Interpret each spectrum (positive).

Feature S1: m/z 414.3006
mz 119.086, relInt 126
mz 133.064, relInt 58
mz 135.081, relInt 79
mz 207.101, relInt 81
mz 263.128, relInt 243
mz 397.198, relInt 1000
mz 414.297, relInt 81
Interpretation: Tentative composition C26H40NO3+. A better scan would help confirm this. Much of the strong signal is not assigned to this ion. RT = 1.3 min

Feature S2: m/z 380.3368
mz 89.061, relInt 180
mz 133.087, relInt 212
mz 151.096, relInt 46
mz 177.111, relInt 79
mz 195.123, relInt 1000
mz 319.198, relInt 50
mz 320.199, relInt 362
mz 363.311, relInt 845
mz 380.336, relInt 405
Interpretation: Likely 3,6,9,12-Tetraoxatetracosan-1-ol, CCCCCCCCCCCCOCCOCCOCCOCCO or a close isomer (C20H42O5, [M+NH4]+). Estimated probability 0.76. RT = 1.9 min.
Chance of each structure for C20H42O5 [M+NH4]+: 3,6,9,12-Tetraoxatetracosan-1-ol, CCCCCCCCCCCCOCCOCCOCCOCCO (0.76); 2-[2-[2-[2-(3-methylundecoxy)ethoxy]ethoxy]ethoxy]ethanol, CCCCCCCCC(C)CCOCCOCCOCCOCCO (0.04); not listed (0.20)
Annotated peaks: 380.336: C20H46NO5+ precursor; 363.311: C20H43O5+ (loss of NH3); 195.123: C8H19O5+

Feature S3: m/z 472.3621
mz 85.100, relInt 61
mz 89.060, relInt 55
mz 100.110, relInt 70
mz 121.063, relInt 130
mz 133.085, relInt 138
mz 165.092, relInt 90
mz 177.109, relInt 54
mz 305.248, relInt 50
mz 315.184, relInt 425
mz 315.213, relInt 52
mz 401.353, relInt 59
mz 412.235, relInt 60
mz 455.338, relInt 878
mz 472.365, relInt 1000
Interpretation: Tentative composition C26H50NO6+. The call may need more than this one scan. Estimated probability 0.61. RT = 1.8 min.
Annotated peaks: 472.365: C26H50NO6+ precursor; 455.338: C26H47O6+ (loss of NH3); 165.092: C10H13O2+

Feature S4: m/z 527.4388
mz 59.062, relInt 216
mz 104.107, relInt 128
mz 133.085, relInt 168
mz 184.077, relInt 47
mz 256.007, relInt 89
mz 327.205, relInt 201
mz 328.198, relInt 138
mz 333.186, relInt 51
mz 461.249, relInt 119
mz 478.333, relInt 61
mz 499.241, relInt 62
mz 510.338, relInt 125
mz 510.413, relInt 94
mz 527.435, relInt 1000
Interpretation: Mass differences fit NH3 to 510.413. Fragments with one fitting formula: 104.107 C5H14NO+. RT = 1.6 min

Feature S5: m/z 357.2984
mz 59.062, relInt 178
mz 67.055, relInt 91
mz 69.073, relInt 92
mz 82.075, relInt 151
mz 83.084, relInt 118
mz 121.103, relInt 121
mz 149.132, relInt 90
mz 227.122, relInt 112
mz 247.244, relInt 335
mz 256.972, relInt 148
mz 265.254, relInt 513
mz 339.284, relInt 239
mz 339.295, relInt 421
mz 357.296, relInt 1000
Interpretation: Fragments with one fitting formula: 67.055 C5H7+. RT = 1.3 min

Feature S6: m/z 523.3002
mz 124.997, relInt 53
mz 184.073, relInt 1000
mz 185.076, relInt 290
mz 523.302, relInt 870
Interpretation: Tentative formulas, best first: C27H43N2O8+, score 0.15. RT = 1.6 min

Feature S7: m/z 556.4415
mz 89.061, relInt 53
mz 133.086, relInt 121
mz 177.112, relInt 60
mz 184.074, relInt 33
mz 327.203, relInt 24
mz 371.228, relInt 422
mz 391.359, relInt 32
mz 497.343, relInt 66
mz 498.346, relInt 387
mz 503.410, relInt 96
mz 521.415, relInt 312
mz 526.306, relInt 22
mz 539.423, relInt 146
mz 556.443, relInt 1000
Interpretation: Tentatively Octaethylene glycol monododecyl ether, CCCCCCCCCCCCOCCOCCOCCOCCOCCOCCOCCOCCO or a related isomer (C28H58O9, [M+NH4]+). RT = 1.7 min

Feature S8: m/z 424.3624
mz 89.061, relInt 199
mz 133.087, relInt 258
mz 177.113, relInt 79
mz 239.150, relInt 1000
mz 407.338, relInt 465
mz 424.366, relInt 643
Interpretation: Likely Laureth-5, CCCCCCCCCCCCOCCOCCOCCOCCOCCO or a close isomer (C22H46O6, [M+NH4]+). Class: Organooxygen compounds. Estimated probability 0.78. RT = 1.8 min.
Chance of each structure for C22H46O6 [M+NH4]+: Laureth-5, CCCCCCCCCCCCOCCOCCOCCOCCOCCO (0.78); CCCCCCCCCCC(C)OCCOCCOCCOCCOCCO (0.04); not listed (0.18)
Annotated peaks: 424.366: C22H50NO6+ precursor; 407.338: C22H47O6+ (loss of NH3); 239.150: C10H23O6+

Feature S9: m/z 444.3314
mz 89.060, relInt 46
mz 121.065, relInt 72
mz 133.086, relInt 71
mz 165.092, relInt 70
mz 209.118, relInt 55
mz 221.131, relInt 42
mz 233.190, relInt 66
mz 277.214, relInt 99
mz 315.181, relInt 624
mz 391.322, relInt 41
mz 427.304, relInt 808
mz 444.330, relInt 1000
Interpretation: [M+NH4]+ of C24H42O6, probably CC(C)(C)CC(C)(C)c1ccc(OCCOCCOCCOCCOCCO)cc1. Class: Benzene and substituted derivatives. Estimated probability 0.72. RT = 1.2 min.
Chance of each structure for C24H42O6 [M+NH4]+: CC(C)(C)CC(C)(C)c1ccc(OCCOCCOCCOCCOCCO)cc1 (0.72); CCCCCC(C)(C)c1ccc(OCCOCCOCCOCCOCCO)cc1 (0.05); not listed (0.23)
Annotated peaks: 444.330: C24H46NO6+ precursor; 427.304: C24H43O6+ (loss of NH3); 315.181: C16H27O6+ from *c1ccc(OCCOCCOCCOCCOCCO)cc1; 233.190: C16H25O+ from *CCOc1ccc(C(C)(C)CC(C)(C)C)cc1; 209.118: C12H17O3+; 165.092: C10H13O2+; 121.065: C8H9O+

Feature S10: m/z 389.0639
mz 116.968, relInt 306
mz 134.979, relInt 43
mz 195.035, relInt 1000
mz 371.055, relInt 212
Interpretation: Possibly a dimer of the ion at 195.035. Mass differences fit H2O to 371.055. RT = 1.2 min

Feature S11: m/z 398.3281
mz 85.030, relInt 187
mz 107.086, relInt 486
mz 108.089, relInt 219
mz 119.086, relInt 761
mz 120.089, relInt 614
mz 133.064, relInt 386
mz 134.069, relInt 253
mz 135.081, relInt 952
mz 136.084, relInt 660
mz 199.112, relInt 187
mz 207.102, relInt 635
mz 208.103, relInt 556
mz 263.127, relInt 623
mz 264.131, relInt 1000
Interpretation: Tentative composition C23H44NO4+. RT = 1.2 min

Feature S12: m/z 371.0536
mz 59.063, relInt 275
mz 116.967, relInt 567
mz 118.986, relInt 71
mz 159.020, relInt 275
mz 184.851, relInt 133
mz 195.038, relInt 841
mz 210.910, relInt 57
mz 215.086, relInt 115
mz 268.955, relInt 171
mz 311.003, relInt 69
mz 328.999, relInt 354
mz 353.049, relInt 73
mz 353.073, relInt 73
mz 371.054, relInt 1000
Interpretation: Likely metal adduct ion. A better scan would help confirm this. Estimated probability 0.75. RT = 1.3 min

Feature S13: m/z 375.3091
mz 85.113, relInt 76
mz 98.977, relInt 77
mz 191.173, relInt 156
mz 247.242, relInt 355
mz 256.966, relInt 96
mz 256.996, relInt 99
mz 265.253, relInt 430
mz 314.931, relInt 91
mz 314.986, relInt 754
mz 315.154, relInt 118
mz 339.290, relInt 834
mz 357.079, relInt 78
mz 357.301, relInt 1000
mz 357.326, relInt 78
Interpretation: Tentative composition C21H43O5+. Another ion of the same compound would help confirm this. Estimated probability 0.83. RT = 1.3 min.
Annotated peaks: 357.301: C21H41O4+ (loss of H2O); 339.290: C21H39O3+ (loss of 2 H2O); 265.253: C18H33O+; 247.242: C18H31+

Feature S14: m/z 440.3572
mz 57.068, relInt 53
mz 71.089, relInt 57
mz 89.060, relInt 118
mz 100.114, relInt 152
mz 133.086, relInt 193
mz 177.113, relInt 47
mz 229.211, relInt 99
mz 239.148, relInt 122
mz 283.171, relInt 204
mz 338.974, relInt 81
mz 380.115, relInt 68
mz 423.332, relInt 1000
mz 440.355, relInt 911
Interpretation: Mass differences fit NH3 to 423.332. Fragments with one fitting formula: 89.060 C4H9O2+. RT = 1.2 min

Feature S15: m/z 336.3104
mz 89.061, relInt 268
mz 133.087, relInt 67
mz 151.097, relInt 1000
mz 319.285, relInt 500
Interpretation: Tentatively Triethylene Glycol Monododecyl Ether, CCCCCCCCCCCCOCCOCCOCCO or a related isomer (C18H38O4, [M+NH4]+). Estimated probability 0.70. RT = 1.9 min.
Chance of each structure for C18H38O4 [M+NH4]+: Triethylene Glycol Monododecyl Ether, CCCCCCCCCCCCOCCOCCOCCO (0.70); 2-[2-[2-(10-methylundecoxy)ethoxy]ethoxy]ethanol, CC(C)CCCCCCCCCOCCOCCOCCO (0.06); 2-[2-[2-(3-methylundecoxy)ethoxy]ethoxy]ethanol, CCCCCCCCC(C)CCOCCOCCOCCO (0.05); 2-[2-[2-(9-methylundecoxy)ethoxy]ethoxy]ethanol, CCC(C)CCCCCCCCOCCOCCOCCO (0.04); 2-[2-[2-(5-methylundecoxy)ethoxy]ethoxy]ethanol, CCCCCCC(C)CCCCOCCOCCOCCO (0.03); not listed (0.12)
Annotated peaks: 319.285: C18H39O4+ (loss of NH3); 151.097: C6H15O4+

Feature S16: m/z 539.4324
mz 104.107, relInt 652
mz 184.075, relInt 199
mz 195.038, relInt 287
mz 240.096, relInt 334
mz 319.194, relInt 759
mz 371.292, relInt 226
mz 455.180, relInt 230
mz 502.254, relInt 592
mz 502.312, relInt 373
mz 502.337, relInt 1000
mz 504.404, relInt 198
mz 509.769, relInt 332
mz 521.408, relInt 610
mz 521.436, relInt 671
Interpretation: Fragments with one fitting formula: 104.107 C5H14NO+. RT = 1.4 min

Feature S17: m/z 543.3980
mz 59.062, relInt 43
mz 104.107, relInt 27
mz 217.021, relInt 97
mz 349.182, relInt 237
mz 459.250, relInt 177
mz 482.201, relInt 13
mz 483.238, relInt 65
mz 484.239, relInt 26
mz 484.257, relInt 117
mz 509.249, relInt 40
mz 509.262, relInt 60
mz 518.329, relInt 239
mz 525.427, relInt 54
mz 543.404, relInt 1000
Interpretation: Tentative composition C29H55N2O7+. Another ion of the same compound would help confirm this. RT = 1.6 min

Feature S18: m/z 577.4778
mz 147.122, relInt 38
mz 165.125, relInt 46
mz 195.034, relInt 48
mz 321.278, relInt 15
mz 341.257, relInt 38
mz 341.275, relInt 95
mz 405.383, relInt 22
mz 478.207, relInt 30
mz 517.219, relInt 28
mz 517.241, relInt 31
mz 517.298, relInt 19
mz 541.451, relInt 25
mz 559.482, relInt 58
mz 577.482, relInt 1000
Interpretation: Tentative composition C36H65O5+. A better scan would help confirm this. RT = 2.0 min

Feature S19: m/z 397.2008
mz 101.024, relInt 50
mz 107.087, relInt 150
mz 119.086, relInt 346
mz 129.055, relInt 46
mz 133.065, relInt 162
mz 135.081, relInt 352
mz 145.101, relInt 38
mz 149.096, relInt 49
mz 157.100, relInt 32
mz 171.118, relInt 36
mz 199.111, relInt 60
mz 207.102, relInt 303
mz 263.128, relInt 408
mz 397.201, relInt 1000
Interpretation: Tentative composition C24H29O5+. Estimated probability 0.58. RT = 1.2 min.
Chance of each structure for C24H30O6 [M+H-H2O]+: Dimethyldibenzylidene sorbitol, Cc1ccc(C2OC3COC(c4ccc(C)c(C)c4)OC3C(C(O)CO)O2)cc1C (0.10); Cc1cc(C)cc(C2OC3COC(c4cc(C)cc(C)c4)OC3C(C(O)CO)O2)c1 (0.03); not listed (0.87)
Annotated peaks: 397.201: C24H29O5+ precursor; 263.128: C15H19O4+; 207.102: C12H15O3+; 171.118: C13H15+; 149.096: C10H13O+; 145.101: C11H13+; 135.081: C9H11O+; 133.065: C9H9O+; 129.055: C6H9O3+; 119.086: C9H11+; 107.087: C8H11+; 101.024: C4H5O3+

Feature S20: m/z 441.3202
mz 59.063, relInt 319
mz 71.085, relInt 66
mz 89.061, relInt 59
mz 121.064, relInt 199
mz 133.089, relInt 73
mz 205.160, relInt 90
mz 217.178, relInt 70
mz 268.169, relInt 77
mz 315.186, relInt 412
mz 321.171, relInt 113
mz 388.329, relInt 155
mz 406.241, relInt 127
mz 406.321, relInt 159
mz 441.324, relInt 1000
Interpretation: The ion is C25H45O6+. A better scan would help confirm this. RT = 1.6 min

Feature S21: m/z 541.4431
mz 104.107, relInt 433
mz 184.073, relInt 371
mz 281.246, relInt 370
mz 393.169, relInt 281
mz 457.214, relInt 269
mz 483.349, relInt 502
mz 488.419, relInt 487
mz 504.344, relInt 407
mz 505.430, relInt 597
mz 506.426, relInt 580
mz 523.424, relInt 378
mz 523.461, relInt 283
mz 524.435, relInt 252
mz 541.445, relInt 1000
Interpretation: Fragments with one fitting formula: 104.107 C5H14NO+. RT = 1.9 min

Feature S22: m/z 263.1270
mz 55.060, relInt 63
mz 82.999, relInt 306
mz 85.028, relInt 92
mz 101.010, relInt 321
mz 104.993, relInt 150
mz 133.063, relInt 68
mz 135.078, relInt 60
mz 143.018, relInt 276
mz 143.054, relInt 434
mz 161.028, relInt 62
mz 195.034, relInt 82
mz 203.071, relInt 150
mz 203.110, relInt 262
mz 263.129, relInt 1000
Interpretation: Tentative composition C15H19O4+. A better scan would help confirm this. Much of the strong signal is not assigned to this ion. RT = 1.2 min

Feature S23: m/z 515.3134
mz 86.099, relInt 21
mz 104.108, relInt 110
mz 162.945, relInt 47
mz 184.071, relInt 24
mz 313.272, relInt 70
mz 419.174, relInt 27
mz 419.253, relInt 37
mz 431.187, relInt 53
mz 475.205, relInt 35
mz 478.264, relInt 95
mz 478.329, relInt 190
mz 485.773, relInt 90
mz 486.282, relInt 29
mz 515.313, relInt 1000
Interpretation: Fragments with one fitting formula: 104.108 C5H14NO+. RT = 1.7 min

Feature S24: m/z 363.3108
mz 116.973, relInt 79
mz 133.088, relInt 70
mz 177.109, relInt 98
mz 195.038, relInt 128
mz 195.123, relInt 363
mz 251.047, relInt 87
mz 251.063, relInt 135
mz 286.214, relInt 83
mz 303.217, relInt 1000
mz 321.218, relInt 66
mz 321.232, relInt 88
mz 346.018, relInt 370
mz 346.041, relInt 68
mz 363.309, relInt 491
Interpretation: Tentative composition C20H43O5+. A better scan would help confirm this. Much of the strong signal is not assigned to this ion. RT = 1.9 min

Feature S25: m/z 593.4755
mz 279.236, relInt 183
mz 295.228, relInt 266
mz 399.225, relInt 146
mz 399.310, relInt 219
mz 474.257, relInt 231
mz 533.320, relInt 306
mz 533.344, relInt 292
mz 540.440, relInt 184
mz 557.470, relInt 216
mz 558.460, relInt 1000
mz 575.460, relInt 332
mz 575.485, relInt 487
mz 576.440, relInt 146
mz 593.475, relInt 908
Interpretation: The ion is C36H65O6+. A better scan would help confirm this. RT = 2.0 min

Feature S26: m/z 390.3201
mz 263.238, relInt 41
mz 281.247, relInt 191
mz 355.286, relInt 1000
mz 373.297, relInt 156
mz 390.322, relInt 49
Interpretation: Ion C21H44NO5+, likely [M+NH4]+ of C21H40O5; structure open. Class: Glycerolipids. Estimated probability 0.99. RT = 1.3 min.
Annotated peaks: 390.322: C21H44NO5+ precursor; 373.297: C21H41O5+ (loss of NH3); 355.286: C21H39O4+ (loss of H2O + NH3); 281.247: C18H33O2+; 263.238: C18H31O+

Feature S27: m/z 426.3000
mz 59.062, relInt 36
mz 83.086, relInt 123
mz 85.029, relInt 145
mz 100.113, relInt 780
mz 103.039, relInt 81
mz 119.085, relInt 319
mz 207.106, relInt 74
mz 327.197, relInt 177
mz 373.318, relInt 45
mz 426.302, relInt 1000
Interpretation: Tentative composition C27H40NO3+. Estimated probability 0.85. RT = 1.6 min.
Annotated peaks: 426.302: C27H40NO3+ precursor; 327.197: C21H27O3+ (loss of C6H13N); 119.085: C9H11+; 103.039: C4H7O3+; 100.113: C6H14N+; 85.029: C4H5O2+; 83.086: C6H11+

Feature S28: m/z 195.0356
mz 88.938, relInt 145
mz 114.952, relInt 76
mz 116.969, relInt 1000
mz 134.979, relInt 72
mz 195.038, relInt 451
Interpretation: Likely inorganic or metal-containing ion. Estimated probability 0.80. RT = 2.0 min

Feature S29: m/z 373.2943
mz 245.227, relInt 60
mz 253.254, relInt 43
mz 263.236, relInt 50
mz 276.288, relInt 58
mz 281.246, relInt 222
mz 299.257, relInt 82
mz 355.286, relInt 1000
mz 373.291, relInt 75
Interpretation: A weak lead: MG 18:1;O, C21H40O5, [M+H]+. A better scan would help confirm this. Estimated probability 0.55. RT = 1.3 min.
Annotated peaks: 355.286: C21H39O4+ (loss of H2O); 299.257: C18H35O3+ (loss of C3H6O2); 253.254: C17H33O+; 245.227: C18H29+

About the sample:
Organism or sample type: Homo sapiens
This injection: method: positive mode QTOF; clinical group: healthy control; material: fasted plasma
Data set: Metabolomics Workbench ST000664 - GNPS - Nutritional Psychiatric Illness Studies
